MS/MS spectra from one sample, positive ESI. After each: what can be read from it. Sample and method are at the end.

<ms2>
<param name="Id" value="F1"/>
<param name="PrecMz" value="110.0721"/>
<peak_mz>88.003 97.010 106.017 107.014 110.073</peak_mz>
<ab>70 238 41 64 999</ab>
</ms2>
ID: Likely formula C5H7N3 ([M+H]+, ion C5H8N3+). Elutes at 517 s.

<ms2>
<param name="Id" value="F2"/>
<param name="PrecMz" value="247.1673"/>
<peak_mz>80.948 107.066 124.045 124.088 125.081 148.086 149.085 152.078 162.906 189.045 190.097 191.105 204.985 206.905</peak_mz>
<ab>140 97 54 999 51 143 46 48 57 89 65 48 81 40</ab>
<ion>"" "" "" "C6H10N3+" "C5H9N4+" "C8H10N3+ loss of C4H9N3" "" "" "" "" "" "C8H11N6+ loss of C4H8" "" ""</ion>
</ms2>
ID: Best ion formula, uncertain: C12H19N6+. (p = 0.73). Elutes at 517 s.

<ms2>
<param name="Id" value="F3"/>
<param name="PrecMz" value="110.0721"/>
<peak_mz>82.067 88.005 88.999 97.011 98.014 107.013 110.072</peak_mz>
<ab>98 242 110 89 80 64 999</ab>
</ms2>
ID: Best ion formula, uncertain: C5H8N3+. A better scan would help confirm this. Elutes at 511 s.

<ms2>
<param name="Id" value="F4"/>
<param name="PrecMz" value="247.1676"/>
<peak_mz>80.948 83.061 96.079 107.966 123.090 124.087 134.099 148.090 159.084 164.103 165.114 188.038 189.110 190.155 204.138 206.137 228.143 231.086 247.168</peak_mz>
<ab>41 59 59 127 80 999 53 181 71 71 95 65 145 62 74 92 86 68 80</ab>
<ion>"" "C4H7N2+" "" "" "" "C6H10N3+" "" "" "" "" "C8H13N4+ loss of C4H6N2" "" "" "" "" "" "" "" "C12H19N6+ (precursor)"</ion>
</ms2>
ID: Best ion formula, uncertain: C12H19N6+. A better scan would help confirm this. (p = 0.90). Elutes at 516 s.

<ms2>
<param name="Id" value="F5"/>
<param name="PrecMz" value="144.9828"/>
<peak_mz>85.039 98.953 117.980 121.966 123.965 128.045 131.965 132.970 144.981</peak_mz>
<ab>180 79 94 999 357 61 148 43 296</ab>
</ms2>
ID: Likely inorganic or metal-containing ion. (p = 0.80). Elutes at 512 s.

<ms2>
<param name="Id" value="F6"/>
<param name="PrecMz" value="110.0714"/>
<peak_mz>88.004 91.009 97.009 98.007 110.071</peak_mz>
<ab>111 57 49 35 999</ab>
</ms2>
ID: Likely formula C5H7N3 ([M+H]+, ion C5H8N3+). Elutes at 513 s.

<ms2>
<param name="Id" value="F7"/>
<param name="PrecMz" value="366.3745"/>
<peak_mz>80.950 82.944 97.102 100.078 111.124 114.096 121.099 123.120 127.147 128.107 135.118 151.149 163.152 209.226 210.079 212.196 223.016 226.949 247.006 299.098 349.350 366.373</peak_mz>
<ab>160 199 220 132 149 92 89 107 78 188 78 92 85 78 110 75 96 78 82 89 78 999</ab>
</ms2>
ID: Best ion formula, uncertain: C24H48NO+. Elutes at 517 s.

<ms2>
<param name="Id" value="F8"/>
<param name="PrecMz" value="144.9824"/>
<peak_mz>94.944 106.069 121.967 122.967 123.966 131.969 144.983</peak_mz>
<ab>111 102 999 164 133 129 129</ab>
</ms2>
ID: Likely inorganic or metal-containing ion. (p = 0.80). Elutes at 514 s.

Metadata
Acquired on: maXis 4G
Run type: blank
Method: direct injection, maXis 4G
Dataset: AMG Bloom Attack untreated supernatant
